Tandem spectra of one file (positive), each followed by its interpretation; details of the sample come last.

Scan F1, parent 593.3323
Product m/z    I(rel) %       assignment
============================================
98.0193        3.3
161.8425       3.6
180.1018       43.4           C10H14NO2+
198.1385       3.9
222.9319       3.5
288.3340       3.9
301.1543       100.0          C17H21N2O3+
355.2640       17.3           C24H35O2+
What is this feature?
C33H45N4O6+; most likely C33H44N4O6 as [M+H]+. No structure assigned. Likely class: Tetrapyrroles and derivatives. Confidence 0.70. Eluted at 6.5 min.
Ranked candidates for C33H44N4O6 [M+H]+: Urobilinogen, CCC1=C(C)C(Cc2[nH]c(Cc3[nH]c(CC4NC(=O)C(C)=C4CC)c(C)c3CCC(=O)O)c(CCC(=O)O)c2C)NC1=O (0.18) | CCC1=C(C)C(Cc2[nH]c(Cc3[nH]c(C=C4NC(=O)C(C)C4CC)c(C)c3CCC(O)O)c(CCC(=O)O)c2C)=NC1=O (0.05) | CCC1=C(C)C(Cc2[nH]c(Cc3[nH]c(C=C4NC(O)C(C)C4CC)c(C)c3CCC(=O)O)c(CCC(=O)O)c2C)=NC1=O (0.05) | CCC1=C(C)C(Cc2[nH]c(Cc3[nH]c(CC4NC(=O)C(C)C4CC)c(C)c3CCC(=O)O)c(CCC(=O)O)c2C)=NC1=O (0.04) | none of these (0.68)

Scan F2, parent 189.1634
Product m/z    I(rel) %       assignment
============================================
51.9079        5.9
81.0698        8.9            C6H9+ (loss of C8H12)
93.0703        6.9            C7H9+ (loss of C7H12)
95.0857        32.0           C7H11+ (loss of C7H10)
107.0855       9.4            C8H11+ (loss of C6H10)
119.0856       15.0           C9H11+ (loss of C5H10)
133.1013       36.1           C10H13+ (loss of C4H8)
149.0236       34.9
161.1324       15.9           C12H17+ (loss of C2H4)
171.1167       13.9
172.1980       8.0
174.1042       39.0
189.1633       100.0          precursor
What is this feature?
The ion is C14H21+. A better scan would help confirm this. Confidence 0.97. Eluted at 5.8 min.

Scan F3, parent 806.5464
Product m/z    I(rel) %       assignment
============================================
89.0598        19.0           C4H9O2+ (piece *CCOCCO)
94.0326        3.1
133.0857       14.6           C6H13O3+ (piece *CCOCCOCCO)
199.1691       100.0          C12H23O2+ (piece *CCOC(=O)CCCCCCCCC)
235.0234       3.5
268.8276       3.6
549.1006       3.6
761.0394       4.9
Best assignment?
[M+NH4]+ of C38H76O16, probably CCCCCCCCCC(=O)OCCOCCOCCOCCOCCOCCOCCOCCOCCOCCOCCOCCOCCOCCO. Likely class: Fatty Acyls. Confidence 0.72. Eluted at 6.0 min.
Ranked candidates for C38H76O16 [M+NH4]+: CCCCCCCCCC(=O)OCCOCCOCCOCCOCCOCCOCCOCCOCCOCCOCCOCCOCCOCCO (0.72) | none of these (0.28)

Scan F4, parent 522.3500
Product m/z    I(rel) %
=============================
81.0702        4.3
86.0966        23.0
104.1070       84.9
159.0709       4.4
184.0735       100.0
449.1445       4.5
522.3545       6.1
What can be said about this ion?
By mass alone: 104.1070 C5H14NO+, 86.0966 C5H12N+. Possible markers: 104.1070 (choline). Eluted at 6.4 min.

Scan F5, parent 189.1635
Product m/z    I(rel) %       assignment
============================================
65.9077        6.6
65.9113        6.1
72.9771        5.6
76.8821        6.2
81.0702        7.7            C6H9+ (loss of C8H12)
91.0541        9.6            C7H7+ (loss of C7H14)
95.0857        11.9           C7H11+ (loss of C7H10)
105.0703       16.3           C8H9+ (loss of C6H12)
107.0855       12.9           C8H11+ (loss of C6H10)
119.0855       15.7           C9H11+ (loss of C5H10)
133.1012       32.9           C10H13+ (loss of C4H8)
147.1171       15.2           C11H15+ (loss of C3H6)
148.0870       7.3
149.0238       34.0
174.1041       8.7
189.1636       100.0          precursor
Annotation?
The ion is C14H21+. Confidence 1.00. Eluted at 6.5 min.
Ranked candidates for C14H22O [M+H-H2O]+: C=C(C)C1CCC2(C)CCC(O)C=C2C1 (0.07) | CC1(O)CCC2C=CCC3C(C21)C3(C)C (in silico) (0.03) | CC1=CC2(C=CC(C)O2)C(C(C)C)CC1 (0.03) | none of these (0.87)

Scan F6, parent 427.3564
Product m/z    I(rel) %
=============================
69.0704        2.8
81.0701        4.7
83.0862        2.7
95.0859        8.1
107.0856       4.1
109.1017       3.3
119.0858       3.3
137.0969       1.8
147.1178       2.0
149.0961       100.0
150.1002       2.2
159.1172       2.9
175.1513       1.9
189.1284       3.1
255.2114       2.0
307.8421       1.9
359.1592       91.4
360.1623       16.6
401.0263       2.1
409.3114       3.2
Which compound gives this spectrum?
The ion is C29H47O2+. A better scan would help confirm this. Eluted at 6.1 min.

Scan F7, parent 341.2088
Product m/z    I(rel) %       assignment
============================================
98.8558        3.8
323.1985       23.6           C20H28NaO2+ (loss of H2O)
341.2094       100.0          precursor
Annotation?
Tentative composition C20H30NaO3+. This ion alone may not settle the call. Confidence 0.82. Eluted at 6.0 min.

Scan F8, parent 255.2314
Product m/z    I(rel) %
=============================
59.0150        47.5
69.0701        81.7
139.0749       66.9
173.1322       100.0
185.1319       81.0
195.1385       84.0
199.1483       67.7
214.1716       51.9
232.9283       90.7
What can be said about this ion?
Tentative composition C16H31O2+. Eluted at 6.2 min.

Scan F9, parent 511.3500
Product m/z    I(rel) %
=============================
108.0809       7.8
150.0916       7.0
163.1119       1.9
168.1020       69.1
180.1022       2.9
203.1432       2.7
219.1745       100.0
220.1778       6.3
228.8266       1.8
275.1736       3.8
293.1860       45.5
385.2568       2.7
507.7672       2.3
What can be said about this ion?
By mass alone: 150.0916 C9H12NO+, 108.0809 C7H10N+. Eluted at 6.2 min.

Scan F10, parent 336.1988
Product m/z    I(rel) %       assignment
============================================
54.9154        4.9
64.9778        10.0
75.0264        9.8            C3H7S+
149.0960       100.0          C10H13O+ (loss of C9H17NOS)
188.1108       20.8           C9H18NOS+ (loss of C10H12O)
What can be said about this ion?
C19H30NO2S+; most likely C19H29NO2S as [M+H]+. No structure assigned. Confidence 0.87. Eluted at 6.1 min.

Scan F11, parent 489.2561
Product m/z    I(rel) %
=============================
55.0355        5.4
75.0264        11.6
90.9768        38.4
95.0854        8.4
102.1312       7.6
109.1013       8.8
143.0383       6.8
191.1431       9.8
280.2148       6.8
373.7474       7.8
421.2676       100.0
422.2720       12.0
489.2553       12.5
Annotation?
By mass alone: 109.1013 C8H13+, 95.0854 C7H11+. Eluted at 6.8 min.

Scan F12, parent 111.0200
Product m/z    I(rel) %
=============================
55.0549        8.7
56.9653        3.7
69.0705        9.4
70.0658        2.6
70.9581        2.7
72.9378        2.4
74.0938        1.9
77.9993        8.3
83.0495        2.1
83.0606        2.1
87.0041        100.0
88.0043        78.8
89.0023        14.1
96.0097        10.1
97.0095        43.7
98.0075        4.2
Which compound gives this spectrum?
No annotation. Eluted at 6.0 min.

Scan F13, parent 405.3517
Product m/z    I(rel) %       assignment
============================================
64.9778        13.0
69.0703        8.6            C5H9+
81.0702        30.7           C6H9+
83.0862        8.0            C6H11+
93.0705        7.0            C7H9+
95.0857        35.5           C7H11+
107.0854       8.8            C8H11+
109.1014       36.8           C8H13+
119.0859       8.0            C9H11+
121.1014       15.9           C9H13+
126.0421       6.7
133.1016       8.5            C10H13+
135.1174       8.2            C10H15+
147.1176       11.0           C11H15+
149.1328       11.2           C11H17+
159.1175       8.2            C12H15+
161.1321       9.3            C12H17+
173.1325       11.0           C13H17+
175.1489       7.0            C13H19+
187.1484       13.6           C14H19+
201.1645       10.3           C15H21+
213.1634       10.2           C16H21+ (loss of C14H24)
227.1803       7.8            C17H23+ (loss of C13H22)
309.2522       7.8
352.3145       8.7
376.9607       6.7
381.0744       7.9
405.3516       100.0          precursor
What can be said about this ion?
C30H45+; most likely C30H48O2 as [M+H-2H2O]+. No structure assigned. Confidence 0.83. Eluted at 7.2 min.
Ranked candidates for C30H48O2 [M+H-2H2O]+: Ganodermadiol, CC(=CCCC(C)C1CCC2(C)C3=CCC4C(C)(CCC(O)C4(C)C)C3=CCC12C)CO (0.12) | none of these (0.88)

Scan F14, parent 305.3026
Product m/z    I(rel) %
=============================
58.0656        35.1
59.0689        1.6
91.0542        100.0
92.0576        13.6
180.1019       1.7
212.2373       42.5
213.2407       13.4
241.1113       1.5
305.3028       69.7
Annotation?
[M]+ of C21H38N; probably Benzododecinium, CCCCCCCCCCCC[N+](C)(C)Cc1ccccc1 or a near isomer. Likely class: Benzene and substituted derivatives. The selected precursor is its M+1 isotope peak. Confidence 0.90. Eluted at 6.2 min.

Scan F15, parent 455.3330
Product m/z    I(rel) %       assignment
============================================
115.0366       34.7           C3H8NaO3+
363.2860       2.8            C21H40NaO3+ (loss of C3H8O3)
455.3345       100.0          precursor
What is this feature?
C24H48NaO6+; most likely C24H48O6 as [M+Na]+. No structure assigned. Confidence 1.00. Eluted at 7.0 min.

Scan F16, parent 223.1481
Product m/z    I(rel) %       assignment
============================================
79.0543        7.4            C6H7+ (loss of C11H12)
80.0043        7.2
81.0701        8.2            C6H9+ (loss of C11H10)
93.0699        15.2           C7H9+ (loss of C10H10)
105.0702       71.8           C8H9+ (loss of C9H10)
107.0869       7.9
119.0498       11.3
137.9013       6.7
141.9587       9.7
155.9752       14.1
163.1493       7.5
165.0551       7.9
181.1057       7.4
200.9724       9.3
223.1485       100.0          precursor
What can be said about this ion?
The ion is C17H19+. A better scan would help confirm this. Confidence 0.93. Eluted at 5.9 min.

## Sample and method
Organism or sample type: Rattus norvegicus
MS platform: Q Exactive
Study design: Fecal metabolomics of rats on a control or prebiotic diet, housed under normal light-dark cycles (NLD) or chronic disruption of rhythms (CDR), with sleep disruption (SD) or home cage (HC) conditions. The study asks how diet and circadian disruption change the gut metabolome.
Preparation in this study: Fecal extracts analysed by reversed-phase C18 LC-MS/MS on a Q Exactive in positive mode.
Material: feces
Treatment: control diet
Setting: normal light-dark cycle
Study: ONR Primary - Rat - fecal
Keywords: ONR, Stool, metabolomics, sleep, GNPS
